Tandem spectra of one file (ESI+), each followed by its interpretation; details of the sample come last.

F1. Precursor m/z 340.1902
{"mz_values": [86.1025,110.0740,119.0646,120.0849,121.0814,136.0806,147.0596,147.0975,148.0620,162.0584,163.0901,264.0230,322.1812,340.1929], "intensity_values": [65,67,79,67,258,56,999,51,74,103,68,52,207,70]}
Precursor loses H2O to 322.1812. Tentative formulas, best first: C13H30N3O5S+ (69% of fragment height). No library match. It comes off at 167 s.

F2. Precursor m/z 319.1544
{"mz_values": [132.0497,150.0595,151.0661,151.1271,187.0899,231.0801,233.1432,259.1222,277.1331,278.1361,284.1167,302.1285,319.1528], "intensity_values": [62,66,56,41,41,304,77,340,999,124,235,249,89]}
Precursor loses NH3 to 302.1285, H2O + NH3 to 284.1167. Tentative composition C14H19N6O3+. This scan alone may not settle the call. Estimated probability 0.75. It comes off at 171 s.

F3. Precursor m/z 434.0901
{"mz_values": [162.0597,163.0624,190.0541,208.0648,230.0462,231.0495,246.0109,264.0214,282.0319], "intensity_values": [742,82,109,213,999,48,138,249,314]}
Tentative formulas, best first: C15H20N3O10S+ (100% of fragment height). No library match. It comes off at 163 s.

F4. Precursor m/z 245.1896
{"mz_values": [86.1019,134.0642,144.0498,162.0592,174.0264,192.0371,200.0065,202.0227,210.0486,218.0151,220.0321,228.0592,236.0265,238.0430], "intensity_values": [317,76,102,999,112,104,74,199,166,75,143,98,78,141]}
Tentative composition C12H25N2O3+. This scan alone may not settle the call. Much of the strong signal is not assigned to this ion. It comes off at 165 s.

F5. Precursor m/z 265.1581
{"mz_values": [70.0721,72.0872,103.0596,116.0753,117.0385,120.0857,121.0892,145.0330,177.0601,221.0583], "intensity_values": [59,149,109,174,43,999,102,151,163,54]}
Likely formula C14H20N2O3 ([M+H]+, ion C14H21N2O3+). Much of the strong signal is not assigned to this ion. It comes off at 171 s.

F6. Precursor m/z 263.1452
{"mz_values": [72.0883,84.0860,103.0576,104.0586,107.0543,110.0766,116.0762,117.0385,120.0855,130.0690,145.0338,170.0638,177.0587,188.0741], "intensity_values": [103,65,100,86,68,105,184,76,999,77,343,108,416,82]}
Tentative formulas, best first: C11H23N2O3S+ (71% of fragment height). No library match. It comes off at 168 s.

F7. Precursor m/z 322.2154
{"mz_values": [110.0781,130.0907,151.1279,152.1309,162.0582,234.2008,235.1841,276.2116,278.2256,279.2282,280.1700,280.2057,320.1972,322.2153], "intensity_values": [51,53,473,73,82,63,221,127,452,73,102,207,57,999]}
Precursor loses C2H2O to 280.2057, C3H6 to 280.1700, CO2 to 278.2256, CH2O2 to 276.2116. No confident formula. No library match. It comes off at 168 s.

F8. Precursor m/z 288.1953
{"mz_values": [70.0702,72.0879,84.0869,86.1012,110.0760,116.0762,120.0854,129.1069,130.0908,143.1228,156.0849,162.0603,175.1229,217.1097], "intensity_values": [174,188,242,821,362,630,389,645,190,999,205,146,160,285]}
Tentative composition C13H26N3O4+. This scan alone may not settle the call. Much of the strong signal is not assigned to this ion. It comes off at 171 s.

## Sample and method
Sample origin: Mus musculus
Mass spectrometer: impact
Study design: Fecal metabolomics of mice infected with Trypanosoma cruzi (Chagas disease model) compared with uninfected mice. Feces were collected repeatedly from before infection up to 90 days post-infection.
This injection: latitude and longitude as deposited: 32.84 N, 117.26 W; time: day 24 post-infection; method: LC-MS C18 positive ESI, maXis Impact; treatment: Trypanosoma cruzi infection (CL+Luc); extract: 50% methanol; infection phase: post; material: feces; health: Chagas disease (infected)
